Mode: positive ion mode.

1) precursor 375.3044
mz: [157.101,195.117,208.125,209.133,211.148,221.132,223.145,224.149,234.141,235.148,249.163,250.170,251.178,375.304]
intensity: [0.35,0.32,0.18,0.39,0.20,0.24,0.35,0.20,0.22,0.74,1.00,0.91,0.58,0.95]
ann: ["C12H13+","C15H15+","C16H16+•","C16H17+","C16H19+","C17H17+",null,null,"C18H18+•","C18H19+","C19H21+","C19H22+•",null,"C28H39+ (precursor)"]
Ion formula probably C28H39+. This ion alone may not settle the call. Observed at 8.0 min.

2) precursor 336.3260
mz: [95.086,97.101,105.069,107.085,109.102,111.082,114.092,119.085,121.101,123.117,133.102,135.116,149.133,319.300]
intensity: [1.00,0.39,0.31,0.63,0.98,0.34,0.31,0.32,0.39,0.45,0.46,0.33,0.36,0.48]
ann: ["C7H11+","C7H13+",null,"C8H11+",null,null,"C6H12NO+","C9H11+","C9H13+","C9H15+","C10H13+","C10H15+","C11H17+","C22H39O+ (NH3 lost)"]
A weak lead: FA 22:2 amide, C22H41NO, [M+H]+. Observed at 8.0 min.

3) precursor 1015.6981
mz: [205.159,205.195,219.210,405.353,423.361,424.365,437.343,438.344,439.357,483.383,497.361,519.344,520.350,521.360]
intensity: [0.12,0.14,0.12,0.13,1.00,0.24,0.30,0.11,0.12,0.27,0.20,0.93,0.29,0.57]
ann: ["C14H21O+","C15H25+","C16H27+","C30H45+",null,null,"C30H45O2+",null,"C30H47O2+",null,null,null,null,null]
Ion formula probably C64H96NaO8+. Observed at 8.0 min.

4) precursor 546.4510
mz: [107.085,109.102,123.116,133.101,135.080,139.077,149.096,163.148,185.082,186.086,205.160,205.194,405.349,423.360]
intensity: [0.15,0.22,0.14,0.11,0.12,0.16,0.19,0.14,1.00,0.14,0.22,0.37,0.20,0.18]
Ion formula probably C34H60NO4+. This scan alone may not settle the call. Observed at 8.1 min.

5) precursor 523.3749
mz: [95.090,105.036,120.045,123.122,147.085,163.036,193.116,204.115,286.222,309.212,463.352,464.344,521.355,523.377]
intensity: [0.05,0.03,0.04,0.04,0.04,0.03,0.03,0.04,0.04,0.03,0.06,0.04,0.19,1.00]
Ion formula probably C32H52NaO4+. This scan alone may not settle the call. Observed at 8.1 min.

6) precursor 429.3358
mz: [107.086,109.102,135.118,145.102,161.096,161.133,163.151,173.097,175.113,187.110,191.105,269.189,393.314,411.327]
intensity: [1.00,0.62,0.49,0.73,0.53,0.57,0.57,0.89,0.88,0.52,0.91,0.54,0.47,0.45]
ann: ["C8H11+","C8H13+",null,"C11H13+","C11H13O+","C12H17+",null,"C12H13O+","C12H15O+",null,null,"C19H25O+","C28H41O+ (2 H2O lost)","C28H43O2+ (H2O lost)"]
C28H45O3+; most likely C28H44O3 as [M+H]+. No structure assigned. Likely class: Steroids and steroid derivatives. Observed at 8.1 min.
Chance of each structure for C28H44O3 [M+H]+: 0.30 Ergosterol peroxide, CC(C)C(C)C=CC(C)C1CCC2C1(C)CCC1C23C=CC2(CC(O)CCC12C)OO3 | 0.09 CC(C)CC=CC(C)C1CCC2C1(C)CCC1C23C=CC2(CC(C)(O)CCC12C)OO3 | 0.04 CC(C)C(C)C=CC(C)C1CCC2(C)C1CCC1C3(C)CCC(O)CC34C=CC12OO4 | 0.57 not listed

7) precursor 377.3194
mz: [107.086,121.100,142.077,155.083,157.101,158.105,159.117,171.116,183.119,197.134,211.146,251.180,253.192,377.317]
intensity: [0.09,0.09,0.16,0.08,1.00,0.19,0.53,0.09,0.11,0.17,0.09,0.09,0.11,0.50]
ann: ["C8H11+","C9H13+","C11H10+•",null,"C12H13+",null,"C12H15+","C13H15+",null,null,null,"C19H23+",null,"C28H41+ (precursor)"]
Ion formula probably C28H41+. Observed at 8.1 min.

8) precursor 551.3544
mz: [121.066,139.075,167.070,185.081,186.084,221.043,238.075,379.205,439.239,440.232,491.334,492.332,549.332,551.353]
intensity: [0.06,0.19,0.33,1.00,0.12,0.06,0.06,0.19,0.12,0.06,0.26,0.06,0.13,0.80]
ann: ["C8H9O+","C8H11O2+","C9H11O3+","C9H13O4+",null,"C9H10NaO5+",null,null,null,null,"C27H48NaO6+ (C2H4O2 lost)",null,null,"C29H52NaO8+ (precursor)"]
C29H52NaO8+; most likely C29H52O8 as [M+Na]+. No structure assigned. Observed at 8.1 min.

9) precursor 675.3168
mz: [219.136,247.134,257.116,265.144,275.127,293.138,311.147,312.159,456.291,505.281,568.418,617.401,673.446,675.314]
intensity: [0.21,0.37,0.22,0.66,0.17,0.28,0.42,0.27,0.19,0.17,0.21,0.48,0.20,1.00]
ann: ["C12H17N3O+•","C15H19O3+","C16H17O3+",null,"C16H19O4+","C16H21O5+",null,"C19H22NO3+","C31H38NO2+","C29H37N4O4+",null,null,null,"C40H43N4O6+ (precursor)"]
Ion formula probably C40H43N4O6+. This scan alone may not settle the call. Observed at 8.2 min.

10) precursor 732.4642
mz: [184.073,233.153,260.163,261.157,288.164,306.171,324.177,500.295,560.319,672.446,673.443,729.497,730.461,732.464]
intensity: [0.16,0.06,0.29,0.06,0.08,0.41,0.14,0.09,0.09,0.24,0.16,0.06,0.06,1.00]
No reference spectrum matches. Formula: undetermined. Losses from the precursor: C2H4O2 to 672.446. Observed at 8.2 min.

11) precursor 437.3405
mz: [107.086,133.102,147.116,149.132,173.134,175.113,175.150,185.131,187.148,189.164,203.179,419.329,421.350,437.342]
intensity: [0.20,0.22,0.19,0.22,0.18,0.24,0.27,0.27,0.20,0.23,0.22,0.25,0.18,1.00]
Ion formula C30H45O2+; adduct and structure open. Observed at 8.3 min.

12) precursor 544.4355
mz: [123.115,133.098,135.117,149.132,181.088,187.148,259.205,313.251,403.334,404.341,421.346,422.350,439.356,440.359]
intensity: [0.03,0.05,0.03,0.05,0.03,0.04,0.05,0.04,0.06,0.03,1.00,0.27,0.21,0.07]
C34H58NO4+; most likely C34H54O4 as [M+NH4]+. No structure assigned. Much of the strong signal is not assigned to this ion. Observed at 8.3 min.

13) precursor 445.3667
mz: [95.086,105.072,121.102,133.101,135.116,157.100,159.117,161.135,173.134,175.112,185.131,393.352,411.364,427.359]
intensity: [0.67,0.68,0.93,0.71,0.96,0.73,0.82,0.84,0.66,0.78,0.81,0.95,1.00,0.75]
Ion formula C29H49O3+; adduct and structure open. Observed at 8.3 min.

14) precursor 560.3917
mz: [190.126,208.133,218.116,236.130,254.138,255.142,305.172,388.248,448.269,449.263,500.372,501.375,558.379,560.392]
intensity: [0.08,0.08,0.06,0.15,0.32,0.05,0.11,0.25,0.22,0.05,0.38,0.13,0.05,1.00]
ann: [null,"C12H18NO2+","C11H17NNaO2+",null,"C13H20NO4+",null,"C16H26NaO4+",null,"C23H39NNaO6+",null,null,null,null,"C31H55NNaO6+ (precursor)"]
C31H55NNaO6+; most likely C31H55NO6 as [M+Na]+. No structure assigned. Observed at 8.4 min.

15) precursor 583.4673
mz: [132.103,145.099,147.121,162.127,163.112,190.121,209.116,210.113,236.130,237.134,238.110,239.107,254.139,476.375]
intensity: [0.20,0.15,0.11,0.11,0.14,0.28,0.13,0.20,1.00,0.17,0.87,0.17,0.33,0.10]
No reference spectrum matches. Formula: undetermined. By mass alone: 163.112 C11H15O+, 162.127 C11H16N+, 132.103 C6H14NO2+. Observed at 8.4 min.

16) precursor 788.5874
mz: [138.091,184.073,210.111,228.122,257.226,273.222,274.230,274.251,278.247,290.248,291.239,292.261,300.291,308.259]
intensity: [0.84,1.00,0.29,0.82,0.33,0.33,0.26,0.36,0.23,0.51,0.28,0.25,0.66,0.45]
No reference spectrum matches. Formula: undetermined. Observed at 8.4 min.

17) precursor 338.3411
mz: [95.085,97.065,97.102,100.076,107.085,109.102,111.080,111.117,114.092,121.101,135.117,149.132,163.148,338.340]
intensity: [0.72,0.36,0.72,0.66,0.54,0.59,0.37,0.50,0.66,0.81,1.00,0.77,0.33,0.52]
ann: ["C7H11+","C6H9O+",null,"C5H10NO+","C8H11+","C8H13+","C7H11O+","C8H15+","C6H12NO+","C9H13+","C10H15+","C11H17+","C12H19+","C22H44NO+ (precursor)"]
A weak lead: FA 22:1 amide, C22H43NO, [M+H]+. Observed at 8.4 min.

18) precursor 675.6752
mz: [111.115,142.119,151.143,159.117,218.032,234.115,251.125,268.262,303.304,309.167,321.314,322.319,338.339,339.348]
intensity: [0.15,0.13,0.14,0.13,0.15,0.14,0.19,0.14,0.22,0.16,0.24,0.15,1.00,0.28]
Ion formula probably C44H87N2O2+. This ion alone may not settle the call. Observed at 8.4 min.

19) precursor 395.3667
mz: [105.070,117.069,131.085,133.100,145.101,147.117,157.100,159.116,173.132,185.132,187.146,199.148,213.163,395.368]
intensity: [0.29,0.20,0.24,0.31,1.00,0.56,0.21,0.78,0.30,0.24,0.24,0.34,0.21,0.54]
ann: ["C8H9+","C9H9+","C10H11+",null,"C11H13+","C11H15+","C12H13+","C12H15+","C13H17+","C14H17+",null,"C15H19+","C16H21+","C29H47+ (precursor)"]
Ion formula probably C29H47+. Likely class: Steroids and steroid derivatives. Observed at 8.5 min.
Chance of each structure: 0.19 Ikshusterol, CCC(CCC(C)C1CCC2C3C(O)C=C4CC(O)CCC4(C)C3CCC12C)C(C)C as [M+H-2H2O]+ | 0.04 Stigmast-4-ene-3,6-diol, CCC(CCC(C)C1CCC2C3CC(O)C4=CC(O)CCC4(C)C3CCC12C)C(C)C as [M+H-2H2O]+ | 0.04 CCC(CCC(C)C1CCC2C3C=CC4=CC=CCC4(C)C3CCC12C)C(C)C as [M+H]+ | 0.73 not listed

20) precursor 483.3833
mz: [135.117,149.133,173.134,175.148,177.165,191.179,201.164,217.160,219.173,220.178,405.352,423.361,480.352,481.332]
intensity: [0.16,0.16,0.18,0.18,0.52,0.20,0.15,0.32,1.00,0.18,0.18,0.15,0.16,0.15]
C32H51O3+; most likely C32H50O3 as [M+H]+. No structure assigned. Observed at 8.5 min.

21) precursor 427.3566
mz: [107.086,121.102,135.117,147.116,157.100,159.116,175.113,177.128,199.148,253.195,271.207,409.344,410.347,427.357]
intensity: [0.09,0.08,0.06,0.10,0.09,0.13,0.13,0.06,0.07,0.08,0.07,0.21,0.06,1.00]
ann: ["C8H11+","C9H13+","C10H15+","C11H15+","C12H13+","C12H15+",null,"C12H17O+","C15H19+","C19H25+",null,"C29H45O+ (H2O lost)",null,"C29H47O2+ (precursor)"]
C29H47O2+; most likely C29H46O2 as [M+H]+. No structure assigned. Likely class: Steroids and steroid derivatives. Observed at 8.5 min.

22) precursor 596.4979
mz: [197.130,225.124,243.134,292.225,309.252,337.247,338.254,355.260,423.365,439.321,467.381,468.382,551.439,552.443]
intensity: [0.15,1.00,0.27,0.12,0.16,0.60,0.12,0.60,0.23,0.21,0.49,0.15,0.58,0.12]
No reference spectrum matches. Formula: undetermined. Losses from the precursor: C2H7N to 551.439. Observed at 8.5 min.

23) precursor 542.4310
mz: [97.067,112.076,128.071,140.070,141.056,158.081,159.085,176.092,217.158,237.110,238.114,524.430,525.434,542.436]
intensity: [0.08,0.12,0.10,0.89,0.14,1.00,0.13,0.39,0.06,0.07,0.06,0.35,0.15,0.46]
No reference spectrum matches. Formula: undetermined. By mass alone: 158.081 C7H12NO3+, 128.071 C6H10NO2+, 112.076 C6H10NO+. Observed at 8.5 min.

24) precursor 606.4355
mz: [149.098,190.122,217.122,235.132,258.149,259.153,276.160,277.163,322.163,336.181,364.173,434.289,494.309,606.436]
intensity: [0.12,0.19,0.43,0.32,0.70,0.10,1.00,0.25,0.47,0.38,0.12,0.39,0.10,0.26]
ann: [null,"C12H16NO+","C14H17O2+","C14H19O3+","C16H20NO2+",null,"C16H22NO3+",null,"C17H24NO5+","C18H26NO5+","C19H26NO6+","C25H40NO5+","C27H44NO7+","C35H60NO7+ (precursor)"]
Ion formula probably C35H60NO7+. This scan alone may not settle the call. Observed at 8.5 min.

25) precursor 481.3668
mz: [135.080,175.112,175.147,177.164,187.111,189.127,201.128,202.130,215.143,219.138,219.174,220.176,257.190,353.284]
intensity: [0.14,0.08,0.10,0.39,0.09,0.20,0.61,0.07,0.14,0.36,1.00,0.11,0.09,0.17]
ann: ["C9H11O+","C12H15O+",null,"C13H21+","C13H15O+","C13H17O+","C14H17O+",null,"C15H19O+","C14H19O2+","C15H23O+",null,"C18H25O+","C25H37O+"]
C32H49O3+; most likely C32H48O3 as [M+H]+. No structure assigned. Observed at 8.6 min.

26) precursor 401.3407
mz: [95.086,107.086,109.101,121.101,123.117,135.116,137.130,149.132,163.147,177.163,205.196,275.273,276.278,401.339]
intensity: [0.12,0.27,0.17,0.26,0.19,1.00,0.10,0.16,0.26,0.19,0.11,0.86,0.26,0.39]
ann: ["C7H11+","C8H11+","C8H13+","C9H13+","C9H15+","C10H15+",null,"C11H17+",null,"C13H21+",null,"C20H35+",null,"C27H45O2+ (precursor)"]
C27H45O2+; most likely C27H44O2 as [M+H]+. No structure assigned. Observed at 8.6 min.

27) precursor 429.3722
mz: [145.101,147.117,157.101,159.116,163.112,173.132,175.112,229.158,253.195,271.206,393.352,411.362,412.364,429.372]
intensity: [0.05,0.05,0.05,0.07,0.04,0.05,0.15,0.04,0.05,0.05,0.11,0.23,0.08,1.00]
ann: ["C11H13+","C11H15+","C12H13+","C12H15+","C11H15O+","C13H17+","C12H15O+","C16H21O+",null,"C19H27O+","C29H45+ (2 H2O lost)","C29H47O+ (H2O lost)",null,"C29H49O2+ (precursor)"]
[M+H]+ of C29H48O2; a weak lead is CCC(CCC(C)C1CCC2C3C(=O)C=C4CC(O)CCC4(C)C3CCC12C)C(C)C or something close to it. Likely class: Steroids and steroid derivatives. Observed at 8.6 min.
Chance of each structure for C29H48O2 [M+H]+: 0.35 CCC(CCC(C)C1CCC2C3C(=O)C=C4CC(O)CCC4(C)C3CCC12C)C(C)C | 0.07 CCC(CCC(C)C1CCC2C3C(C=O)=C4CC(O)CCC4(C)C3CCC12C)C(C)C | 0.05 Stigmastane-3,6-dione, CCC(CCC(C)C1CCC2C3CC(=O)C4CC(=O)CCC4(C)C3CCC12C)C(C)C | 0.53 not listed

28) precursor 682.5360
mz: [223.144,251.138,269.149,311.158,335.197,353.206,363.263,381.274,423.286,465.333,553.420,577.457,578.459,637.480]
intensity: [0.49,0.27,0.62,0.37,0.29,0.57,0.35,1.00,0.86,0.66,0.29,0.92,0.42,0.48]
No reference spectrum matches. Formula: undetermined. Losses from the precursor: C2H7N to 637.480. Observed at 8.6 min.

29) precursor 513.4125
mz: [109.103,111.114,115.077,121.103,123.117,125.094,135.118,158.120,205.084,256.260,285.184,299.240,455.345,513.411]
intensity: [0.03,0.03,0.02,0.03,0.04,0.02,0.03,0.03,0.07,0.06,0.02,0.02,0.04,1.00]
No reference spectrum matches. Formula: undetermined. By mass alone: 135.118 C10H15+, 123.117 C9H15+. Observed at 8.6 min.

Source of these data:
Sample origin: Atta texana
MS platform: maXis
Sample metadata: material: fungus garden; extract: dichloromethane-methanol (2:1); method: C18 reversed phase LC, maXis Q-TOF, ESI positive; setting: fungus garden layer C
Study: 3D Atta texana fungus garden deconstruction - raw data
